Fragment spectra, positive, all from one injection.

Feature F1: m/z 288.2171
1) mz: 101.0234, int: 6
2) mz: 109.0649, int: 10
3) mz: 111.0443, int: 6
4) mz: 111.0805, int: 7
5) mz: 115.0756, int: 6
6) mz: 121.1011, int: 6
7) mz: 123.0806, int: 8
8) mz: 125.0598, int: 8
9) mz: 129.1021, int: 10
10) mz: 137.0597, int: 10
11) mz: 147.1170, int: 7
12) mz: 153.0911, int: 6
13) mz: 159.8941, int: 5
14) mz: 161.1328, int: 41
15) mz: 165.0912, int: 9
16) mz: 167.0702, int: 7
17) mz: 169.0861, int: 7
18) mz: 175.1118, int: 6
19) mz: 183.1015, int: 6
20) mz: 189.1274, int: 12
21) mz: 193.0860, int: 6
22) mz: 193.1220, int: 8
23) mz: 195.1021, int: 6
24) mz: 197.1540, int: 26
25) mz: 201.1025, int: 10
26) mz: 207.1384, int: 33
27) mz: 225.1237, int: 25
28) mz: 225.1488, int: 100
Likely formula C15H26O4 ([M+NH4]+, ion C15H30NO4+). (p = 0.80). Eluted at 191 s.
Annotated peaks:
  101.0234 C4H5O3+
  109.0649 C7H9O+
  111.0443 C6H7O2+
  111.0805 C7H11O+
  115.0756 C6H11O2+
  121.1011 C9H13+
  123.0806 C8H11O+
  125.0598 C7H9O2+
  137.0597 C8H9O2+
  147.1170 C11H15+
  153.0911 C9H13O2+
  161.1328 C12H17+
  175.1118 C12H15O+
  189.1274 C13H17O+ (loss of C2H13NO3)
  193.1220 C12H17O2+ (loss of C3H13NO2)
  197.1540 C12H21O2+ (loss of C3H9NO2)
  207.1384 C13H19O2+ (loss of C2H11NO2)
  225.1488 C13H21O3+ (loss of C2H9NO)

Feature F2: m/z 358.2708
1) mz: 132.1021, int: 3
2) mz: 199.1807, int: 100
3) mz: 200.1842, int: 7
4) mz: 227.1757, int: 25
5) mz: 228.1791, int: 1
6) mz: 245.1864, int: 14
Likely formula C18H35N3O4 ([M+H]+, ion C18H36N3O4+). (p = 0.99). Eluted at 196 s.
Annotated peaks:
  199.1807 C11H23N2O+
  227.1757 C12H23N2O2+
  245.1864 C12H25N2O3+
Chance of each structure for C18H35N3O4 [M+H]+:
  17% Leu-leu-leu, CC(C)CC(N)C(=O)NC(CC(C)C)C(=O)NC(CC(C)C)C(=O)O
  3% Ile-Ile-Ile, CCC(C)C(N)C(=O)NC(C(=O)NC(C(=O)O)C(C)CC)C(C)CC
  80% other

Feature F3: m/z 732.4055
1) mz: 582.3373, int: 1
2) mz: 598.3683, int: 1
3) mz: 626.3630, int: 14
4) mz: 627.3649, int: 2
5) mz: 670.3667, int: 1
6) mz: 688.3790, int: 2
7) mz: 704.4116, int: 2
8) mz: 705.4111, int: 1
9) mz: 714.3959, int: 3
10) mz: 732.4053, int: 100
Formula candidates: C47H55FNO5+ 0.82; C38H58N3O11+ 0.14. If right, neutral C47H54FNO5, [M+H]+. Under C47H55FNO5+: peaks explained: 714.3959 C47H53FNO4+, 704.4116 C46H55FNO4+, 688.3790 C45H51FNO4+. Losses from the precursor: H2O to 714.3959, CO to 704.4116. Eluted at 219 s.

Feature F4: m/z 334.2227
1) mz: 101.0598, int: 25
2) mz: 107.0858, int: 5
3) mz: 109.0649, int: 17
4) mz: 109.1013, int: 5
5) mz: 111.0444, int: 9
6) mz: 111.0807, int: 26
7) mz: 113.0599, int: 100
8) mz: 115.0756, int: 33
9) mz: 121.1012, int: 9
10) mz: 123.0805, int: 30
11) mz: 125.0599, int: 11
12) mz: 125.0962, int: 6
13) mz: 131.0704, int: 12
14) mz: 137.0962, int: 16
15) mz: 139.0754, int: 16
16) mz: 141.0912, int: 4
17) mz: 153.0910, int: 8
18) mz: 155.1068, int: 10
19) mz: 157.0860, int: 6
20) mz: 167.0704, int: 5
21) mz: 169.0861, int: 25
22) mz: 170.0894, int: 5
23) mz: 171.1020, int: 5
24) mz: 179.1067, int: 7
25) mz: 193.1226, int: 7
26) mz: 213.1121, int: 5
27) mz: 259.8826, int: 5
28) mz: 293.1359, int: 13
Likely formula C16H28O6 ([M+NH4]+, ion C16H32NO6+). (p = 0.87). Eluted at 245 s.
Annotated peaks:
  101.0598 C5H9O2+
  107.0858 C8H11+
  109.0649 C7H9O+
  109.1013 C8H13+
  111.0444 C6H7O2+
  111.0807 C7H11O+
  113.0599 C6H9O2+
  115.0756 C6H11O2+
  121.1012 C9H13+
  123.0805 C8H11O+
  125.0599 C7H9O2+
  125.0962 C8H13O+
  131.0704 C6H11O3+
  137.0962 C9H13O+
  139.0754 C8H11O2+
  141.0912 C8H13O2+
  153.0910 C9H13O2+
  155.1068 C9H15O2+
  157.0860 C8H13O3+
  167.0704 C9H11O3+
  169.0861 C9H13O3+
  171.1020 C9H15O3+
  179.1067 C11H15O2+

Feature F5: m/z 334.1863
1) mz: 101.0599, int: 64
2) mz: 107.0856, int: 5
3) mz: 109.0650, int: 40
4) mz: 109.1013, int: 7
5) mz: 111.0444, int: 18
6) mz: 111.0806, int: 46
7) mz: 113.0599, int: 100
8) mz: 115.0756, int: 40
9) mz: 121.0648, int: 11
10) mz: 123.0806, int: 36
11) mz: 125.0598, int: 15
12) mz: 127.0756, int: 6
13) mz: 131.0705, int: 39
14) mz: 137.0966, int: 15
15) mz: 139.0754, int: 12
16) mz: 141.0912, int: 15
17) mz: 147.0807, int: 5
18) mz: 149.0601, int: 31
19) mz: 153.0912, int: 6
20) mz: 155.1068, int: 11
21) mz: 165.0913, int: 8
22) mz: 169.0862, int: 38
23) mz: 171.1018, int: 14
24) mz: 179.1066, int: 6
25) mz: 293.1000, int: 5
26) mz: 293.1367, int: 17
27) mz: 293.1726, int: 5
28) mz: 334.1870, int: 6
Likely formula C15H24O7 ([M+NH4]+, ion C15H28NO7+). (p = 0.87). Eluted at 262 s.
Annotated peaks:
  101.0599 C5H9O2+
  107.0856 C8H11+
  109.0650 C7H9O+
  109.1013 C8H13+
  111.0444 C6H7O2+
  111.0806 C7H11O+
  113.0599 C6H9O2+
  115.0756 C6H11O2+
  121.0648 C8H9O+
  123.0806 C8H11O+
  125.0598 C7H9O2+
  127.0756 C7H11O2+
  131.0705 C6H11O3+
  137.0966 C9H13O+
  139.0754 C8H11O2+
  141.0912 C8H13O2+
  147.0807 C10H11O+
  149.0601 C9H9O2+
  153.0912 C9H13O2+
  155.1068 C9H15O2+
  165.0913 C10H13O2+
  169.0862 C9H13O3+
  171.1018 C9H15O3+
  179.1066 C11H15O2+
  334.1870 precursor

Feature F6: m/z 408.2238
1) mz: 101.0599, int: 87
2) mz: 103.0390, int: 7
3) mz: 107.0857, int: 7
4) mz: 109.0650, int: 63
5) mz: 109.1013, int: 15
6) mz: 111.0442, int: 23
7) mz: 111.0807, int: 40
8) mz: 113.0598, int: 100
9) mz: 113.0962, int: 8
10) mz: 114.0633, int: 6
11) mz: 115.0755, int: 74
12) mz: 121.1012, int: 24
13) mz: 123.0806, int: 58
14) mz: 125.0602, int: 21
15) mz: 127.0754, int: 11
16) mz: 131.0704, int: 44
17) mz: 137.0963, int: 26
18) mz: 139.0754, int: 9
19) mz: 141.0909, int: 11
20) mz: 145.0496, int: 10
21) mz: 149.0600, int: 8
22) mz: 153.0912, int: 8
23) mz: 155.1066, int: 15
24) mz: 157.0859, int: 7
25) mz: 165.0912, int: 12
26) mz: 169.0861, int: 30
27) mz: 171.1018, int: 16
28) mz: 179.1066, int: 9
Likely formula C18H30O9 ([M+NH4]+, ion C18H34NO9+). (p = 0.76). Eluted at 287 s.
Annotated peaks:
  101.0599 C5H9O2+
  103.0390 C4H7O3+
  107.0857 C8H11+
  109.0650 C7H9O+
  109.1013 C8H13+
  111.0442 C6H7O2+
  111.0807 C7H11O+
  113.0598 C6H9O2+
  113.0962 C7H13O+
  115.0755 C6H11O2+
  121.1012 C9H13+
  123.0806 C8H11O+
  125.0602 C7H9O2+
  127.0754 C7H11O2+
  131.0704 C6H11O3+
  137.0963 C9H13O+
  139.0754 C8H11O2+
  141.0909 C8H13O2+
  145.0496 C6H9O4+
  149.0600 C9H9O2+
  153.0912 C9H13O2+
  155.1066 C9H15O2+
  157.0859 C8H13O3+
  165.0912 C10H13O2+
  169.0861 C9H13O3+
  171.1018 C9H15O3+
  179.1066 C11H15O2+

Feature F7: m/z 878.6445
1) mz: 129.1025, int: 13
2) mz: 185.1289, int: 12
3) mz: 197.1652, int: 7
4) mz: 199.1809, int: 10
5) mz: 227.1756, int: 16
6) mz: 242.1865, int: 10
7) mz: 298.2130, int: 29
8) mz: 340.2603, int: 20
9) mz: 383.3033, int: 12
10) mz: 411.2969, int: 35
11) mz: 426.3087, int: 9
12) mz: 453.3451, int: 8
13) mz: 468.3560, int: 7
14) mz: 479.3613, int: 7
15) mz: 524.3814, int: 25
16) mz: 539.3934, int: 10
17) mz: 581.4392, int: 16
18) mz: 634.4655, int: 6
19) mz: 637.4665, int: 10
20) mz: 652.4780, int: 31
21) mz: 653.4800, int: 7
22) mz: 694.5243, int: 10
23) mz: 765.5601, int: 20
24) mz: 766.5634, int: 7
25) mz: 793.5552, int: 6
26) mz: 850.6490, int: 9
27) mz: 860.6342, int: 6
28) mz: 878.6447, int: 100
Losses from the precursor: H2O to 860.6342, CO to 850.6490. Low-mass fragments fit 129.1025 C6H13N2O+. Eluted at 352 s.

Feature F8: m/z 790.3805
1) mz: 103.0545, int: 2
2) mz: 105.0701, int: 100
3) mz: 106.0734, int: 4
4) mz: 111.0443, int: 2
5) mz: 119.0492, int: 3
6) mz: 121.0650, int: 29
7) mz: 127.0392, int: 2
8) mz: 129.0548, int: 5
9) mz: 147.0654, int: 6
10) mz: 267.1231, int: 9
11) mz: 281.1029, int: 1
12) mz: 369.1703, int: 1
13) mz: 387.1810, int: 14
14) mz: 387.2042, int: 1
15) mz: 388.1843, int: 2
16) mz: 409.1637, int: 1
Tentative composition C44H56NO12+. Another ion of the same compound would help confirm this. (p = 0.67). Eluted at 352 s.
Annotated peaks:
  105.0701 C8H9+
  121.0650 C8H9O+
  129.0548 C6H9O3+
  147.0654 C6H11O4+
  267.1231 C14H19O5+
  387.1810 C22H27O6+

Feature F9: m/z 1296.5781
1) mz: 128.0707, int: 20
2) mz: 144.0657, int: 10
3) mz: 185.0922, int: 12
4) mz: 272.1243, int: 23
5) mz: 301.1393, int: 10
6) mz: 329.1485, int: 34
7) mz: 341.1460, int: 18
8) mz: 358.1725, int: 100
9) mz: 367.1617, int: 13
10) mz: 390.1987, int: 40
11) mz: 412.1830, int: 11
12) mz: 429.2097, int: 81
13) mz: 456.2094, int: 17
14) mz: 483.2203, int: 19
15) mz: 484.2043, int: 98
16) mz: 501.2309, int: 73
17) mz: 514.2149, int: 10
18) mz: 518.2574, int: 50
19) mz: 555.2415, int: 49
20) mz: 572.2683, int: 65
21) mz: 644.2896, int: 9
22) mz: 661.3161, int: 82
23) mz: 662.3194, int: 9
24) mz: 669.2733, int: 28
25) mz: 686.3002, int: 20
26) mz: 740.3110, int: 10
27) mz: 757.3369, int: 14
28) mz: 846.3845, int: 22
Low-mass fragments fit 144.0657 C6H10NO3+, 128.0707 C6H10NO2+. Eluted at 362 s.

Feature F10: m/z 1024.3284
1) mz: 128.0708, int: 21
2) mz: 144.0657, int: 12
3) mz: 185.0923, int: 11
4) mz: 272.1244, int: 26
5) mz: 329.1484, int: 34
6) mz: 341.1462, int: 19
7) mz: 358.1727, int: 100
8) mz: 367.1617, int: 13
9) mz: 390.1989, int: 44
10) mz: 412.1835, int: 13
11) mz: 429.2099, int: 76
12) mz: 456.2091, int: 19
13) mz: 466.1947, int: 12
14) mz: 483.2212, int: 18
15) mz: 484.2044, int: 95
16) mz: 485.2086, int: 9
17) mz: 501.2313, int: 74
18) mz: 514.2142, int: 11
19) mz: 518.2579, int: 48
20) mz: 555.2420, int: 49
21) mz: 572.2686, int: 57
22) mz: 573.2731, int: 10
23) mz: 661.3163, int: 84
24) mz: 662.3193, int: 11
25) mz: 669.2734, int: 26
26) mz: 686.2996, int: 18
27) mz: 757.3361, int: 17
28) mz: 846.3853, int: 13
Low-mass fragments fit 144.0657 C6H10NO3+, 128.0708 C6H10NO2+. Eluted at 362 s.

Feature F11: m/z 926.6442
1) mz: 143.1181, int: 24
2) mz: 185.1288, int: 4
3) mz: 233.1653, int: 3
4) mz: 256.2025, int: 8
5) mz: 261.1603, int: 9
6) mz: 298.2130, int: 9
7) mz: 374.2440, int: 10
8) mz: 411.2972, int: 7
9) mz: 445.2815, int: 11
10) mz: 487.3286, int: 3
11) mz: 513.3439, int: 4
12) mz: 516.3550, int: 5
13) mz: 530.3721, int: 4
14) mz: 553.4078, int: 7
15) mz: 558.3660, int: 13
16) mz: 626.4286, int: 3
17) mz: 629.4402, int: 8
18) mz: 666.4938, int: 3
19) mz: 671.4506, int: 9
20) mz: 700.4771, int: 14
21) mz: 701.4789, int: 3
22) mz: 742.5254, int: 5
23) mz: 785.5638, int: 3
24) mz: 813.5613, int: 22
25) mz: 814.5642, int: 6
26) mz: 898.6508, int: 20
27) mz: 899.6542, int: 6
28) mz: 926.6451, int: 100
Losses from the precursor: CO to 898.6508. Low-mass fragments fit 143.1181 C7H15N2O+. Eluted at 363 s.

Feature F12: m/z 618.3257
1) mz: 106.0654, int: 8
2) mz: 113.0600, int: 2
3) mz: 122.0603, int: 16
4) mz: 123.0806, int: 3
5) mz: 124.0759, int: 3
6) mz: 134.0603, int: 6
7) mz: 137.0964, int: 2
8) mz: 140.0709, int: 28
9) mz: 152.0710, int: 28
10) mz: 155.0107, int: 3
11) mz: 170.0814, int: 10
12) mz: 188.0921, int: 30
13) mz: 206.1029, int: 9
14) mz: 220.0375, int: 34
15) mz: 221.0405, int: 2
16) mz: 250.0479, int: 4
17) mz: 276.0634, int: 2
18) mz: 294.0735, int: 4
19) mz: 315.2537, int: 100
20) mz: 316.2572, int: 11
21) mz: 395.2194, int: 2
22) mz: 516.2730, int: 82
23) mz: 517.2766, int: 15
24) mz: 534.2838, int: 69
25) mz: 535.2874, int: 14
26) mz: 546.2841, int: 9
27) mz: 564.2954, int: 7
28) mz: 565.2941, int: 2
Low-mass fragments fit 170.0814 C8H12NO3+, 152.0710 C8H10NO2+, 140.0709 C7H10NO2+, 122.0603 C7H8NO+, 106.0654 C7H8N+. Eluted at 367 s.

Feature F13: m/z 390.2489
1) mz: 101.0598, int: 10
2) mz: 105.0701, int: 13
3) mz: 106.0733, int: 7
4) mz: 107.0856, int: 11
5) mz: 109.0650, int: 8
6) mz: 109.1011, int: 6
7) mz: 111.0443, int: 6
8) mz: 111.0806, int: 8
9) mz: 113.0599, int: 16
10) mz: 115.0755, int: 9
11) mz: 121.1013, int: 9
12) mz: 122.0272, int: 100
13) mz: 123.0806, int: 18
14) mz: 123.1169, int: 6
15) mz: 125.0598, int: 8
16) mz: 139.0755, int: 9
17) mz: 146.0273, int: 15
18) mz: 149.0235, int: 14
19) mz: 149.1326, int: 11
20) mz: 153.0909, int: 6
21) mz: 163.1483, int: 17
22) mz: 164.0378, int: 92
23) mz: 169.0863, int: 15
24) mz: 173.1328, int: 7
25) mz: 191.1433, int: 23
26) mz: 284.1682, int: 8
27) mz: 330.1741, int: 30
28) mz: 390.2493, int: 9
Tentative composition C19H36NO7+. This spectrum alone may not be enough to confirm it. Much of the strong signal is not assigned to this ion. Eluted at 370 s.

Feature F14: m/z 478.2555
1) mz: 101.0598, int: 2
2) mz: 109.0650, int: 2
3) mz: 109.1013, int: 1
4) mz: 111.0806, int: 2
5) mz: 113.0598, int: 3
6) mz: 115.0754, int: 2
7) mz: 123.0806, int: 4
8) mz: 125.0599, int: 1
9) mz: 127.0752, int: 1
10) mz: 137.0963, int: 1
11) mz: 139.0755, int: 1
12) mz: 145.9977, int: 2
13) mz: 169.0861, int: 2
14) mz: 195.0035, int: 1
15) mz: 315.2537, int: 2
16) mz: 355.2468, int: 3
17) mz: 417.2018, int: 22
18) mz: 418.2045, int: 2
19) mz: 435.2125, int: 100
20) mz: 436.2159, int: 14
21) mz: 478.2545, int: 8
A weak lead: LPE 15:0;O, C20H42NO8P, [M+Na]+. (p = 0.84). Eluted at 382 s.
Annotated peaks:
  417.2018 C18H35NaO7P+ (loss of C2H7NO)
  435.2125 C18H37NaO8P+ (loss of C2H5N)
  478.2545 precursor

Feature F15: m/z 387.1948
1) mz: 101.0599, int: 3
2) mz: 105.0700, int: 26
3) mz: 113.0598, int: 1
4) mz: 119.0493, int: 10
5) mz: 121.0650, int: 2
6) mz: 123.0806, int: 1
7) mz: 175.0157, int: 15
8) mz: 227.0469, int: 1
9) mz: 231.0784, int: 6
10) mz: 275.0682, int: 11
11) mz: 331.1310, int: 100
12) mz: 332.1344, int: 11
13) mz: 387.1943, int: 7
Losses from the precursor: C4H8 to 331.1310. Low-mass fragments fit 105.0700 C8H9+. Eluted at 384 s.

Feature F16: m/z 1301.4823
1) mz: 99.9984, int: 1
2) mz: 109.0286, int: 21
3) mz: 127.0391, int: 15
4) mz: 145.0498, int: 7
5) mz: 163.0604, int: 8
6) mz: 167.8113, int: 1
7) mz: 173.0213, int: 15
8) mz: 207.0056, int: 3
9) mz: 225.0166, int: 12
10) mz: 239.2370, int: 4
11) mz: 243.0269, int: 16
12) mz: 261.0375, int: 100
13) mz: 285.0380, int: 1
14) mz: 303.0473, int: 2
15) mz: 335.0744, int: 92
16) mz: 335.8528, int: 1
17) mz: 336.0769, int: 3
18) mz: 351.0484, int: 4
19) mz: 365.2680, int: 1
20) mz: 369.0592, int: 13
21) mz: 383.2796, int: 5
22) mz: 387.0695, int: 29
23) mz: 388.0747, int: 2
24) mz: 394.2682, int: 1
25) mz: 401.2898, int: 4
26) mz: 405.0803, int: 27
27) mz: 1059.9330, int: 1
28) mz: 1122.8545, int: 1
Low-mass fragments fit 127.0391 C6H7O3+, 109.0286 C6H5O2+. Eluted at 397 s.

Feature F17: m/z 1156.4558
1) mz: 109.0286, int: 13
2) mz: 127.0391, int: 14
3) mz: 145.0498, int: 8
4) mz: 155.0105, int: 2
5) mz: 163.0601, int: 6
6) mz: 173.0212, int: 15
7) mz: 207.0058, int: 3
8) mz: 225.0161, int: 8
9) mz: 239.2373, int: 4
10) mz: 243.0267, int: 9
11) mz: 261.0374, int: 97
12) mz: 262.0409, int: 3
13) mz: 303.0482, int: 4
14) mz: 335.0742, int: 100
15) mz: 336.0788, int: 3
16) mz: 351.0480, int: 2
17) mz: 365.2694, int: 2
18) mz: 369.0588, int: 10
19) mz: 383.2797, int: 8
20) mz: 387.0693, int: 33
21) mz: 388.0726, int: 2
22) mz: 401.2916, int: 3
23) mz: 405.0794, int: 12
Low-mass fragments fit 127.0391 C6H7O3+, 109.0286 C6H5O2+. Eluted at 400 s.

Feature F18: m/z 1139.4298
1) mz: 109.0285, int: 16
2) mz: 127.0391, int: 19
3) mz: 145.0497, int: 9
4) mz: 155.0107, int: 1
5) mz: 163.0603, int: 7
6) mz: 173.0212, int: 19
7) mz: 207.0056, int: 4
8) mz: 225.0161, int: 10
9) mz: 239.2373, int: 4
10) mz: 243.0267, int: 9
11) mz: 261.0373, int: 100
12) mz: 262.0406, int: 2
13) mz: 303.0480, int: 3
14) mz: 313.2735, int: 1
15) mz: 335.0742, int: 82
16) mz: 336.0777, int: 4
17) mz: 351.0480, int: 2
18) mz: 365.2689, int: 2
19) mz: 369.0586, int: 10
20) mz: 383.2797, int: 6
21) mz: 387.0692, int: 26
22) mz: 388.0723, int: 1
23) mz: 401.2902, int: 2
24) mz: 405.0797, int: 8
Low-mass fragments fit 127.0391 C6H7O3+, 109.0285 C6H5O2+. Eluted at 403 s.

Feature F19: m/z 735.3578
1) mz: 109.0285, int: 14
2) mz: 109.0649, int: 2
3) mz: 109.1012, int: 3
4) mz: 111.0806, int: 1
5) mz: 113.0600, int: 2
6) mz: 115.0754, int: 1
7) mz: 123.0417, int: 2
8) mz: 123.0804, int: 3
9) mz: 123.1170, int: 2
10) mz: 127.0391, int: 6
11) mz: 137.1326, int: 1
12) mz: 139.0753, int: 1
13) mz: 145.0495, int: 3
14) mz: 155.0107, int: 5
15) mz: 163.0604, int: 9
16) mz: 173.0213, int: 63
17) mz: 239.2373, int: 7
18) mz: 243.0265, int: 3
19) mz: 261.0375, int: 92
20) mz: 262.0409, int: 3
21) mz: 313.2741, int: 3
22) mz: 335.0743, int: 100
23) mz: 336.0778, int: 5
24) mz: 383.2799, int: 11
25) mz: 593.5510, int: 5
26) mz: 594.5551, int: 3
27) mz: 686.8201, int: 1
[M+H]+ of C31H59O17P; a weak lead is LPIM1(16:0/0:0), CCCCCCCCCCCCCCCC(=O)OCC(O)COP(=O)(O)OC1C(O)C(O)C(O)C(O)C1OC1OC(CO)C(O)C(O)C1O or something close to it. (p = 0.52). Eluted at 410 s.
Annotated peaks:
  109.0285 C6H5O2+
  127.0391 C6H7O3+
  155.0107 C3H8O5P+
  163.0604 C6H11O5+
  173.0213 C3H10O6P+
  239.2373 C16H31O+
  261.0375 C6H14O9P+
  383.2799 C22H39O5+
Chance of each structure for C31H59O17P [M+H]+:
  52% LPIM1(16:0/0:0), CCCCCCCCCCCCCCCC(=O)OCC(O)COP(=O)(O)OC1C(O)C(O)C(O)C(O)C1OC1OC(CO)C(O)C(O)C1O
  48% other

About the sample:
Organism or sample type: Streptomyces sp.
MS platform: Q Exactive
Medium: ISP-2 agar
Material: culture extract
Method: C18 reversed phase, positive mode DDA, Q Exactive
Time: 14 days
Extract: methanol
Study: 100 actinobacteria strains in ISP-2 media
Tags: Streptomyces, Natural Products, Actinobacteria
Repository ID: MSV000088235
